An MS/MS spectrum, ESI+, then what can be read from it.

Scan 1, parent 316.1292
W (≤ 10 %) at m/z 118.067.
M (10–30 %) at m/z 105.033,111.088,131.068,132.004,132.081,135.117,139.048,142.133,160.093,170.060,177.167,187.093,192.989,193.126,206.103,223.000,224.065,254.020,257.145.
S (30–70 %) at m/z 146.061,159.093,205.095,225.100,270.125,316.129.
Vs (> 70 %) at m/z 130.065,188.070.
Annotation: Best ion formula, uncertain: C16H18N3O4+. Observed at 3.7 min.
Ranked candidates: PyroGlu-Trp, O=C1CCC(C(=O)NC(Cc2c[nH]c3ccccc23)C(=O)O)N1 as [M+H]+: 14% | Golotimod, NC(CCC(=O)NC(Cc1c[nH]c2ccccc12)C(=O)O)C(=O)O as [M+H-H2O]+: 9% | not listed: 77%
Fragment ions: 316.129 = precursor | 270.125 = C15H16N3O2+ (loss of CH2O2) | 225.100 = C14H13N2O+ (loss of C2H5NO3) | 224.065 = C9H10N3O4+ (loss of C7H8) | 205.095 = C11H13N2O2+ (loss of C5H5NO2) | 188.070 = C11H10NO2+ (loss of C5H8N2O2) | 170.060 = C11H8NO+ (loss of C5H10N2O3) | 159.093 = C10H11N2+ (loss of C6H7NO4) | 146.061 = C9H8NO+ (loss of C7H10N2O3) | 139.048 = C6H7N2O2+ (loss of C10H11NO2) | 135.117 = C10H15+ (loss of C6H3N3O4) | 132.081 = C9H10N+ (loss of C7H8N2O4) | 130.065 = C9H8N+ (loss of C7H10N2O4) | 118.067 = C8H8N+ (loss of C8H10N2O4) | 105.033 = C7H5O+

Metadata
Organism or sample type: Streptococcus gordonii
MS platform: maXis
Material: biofilm extract
Dataset: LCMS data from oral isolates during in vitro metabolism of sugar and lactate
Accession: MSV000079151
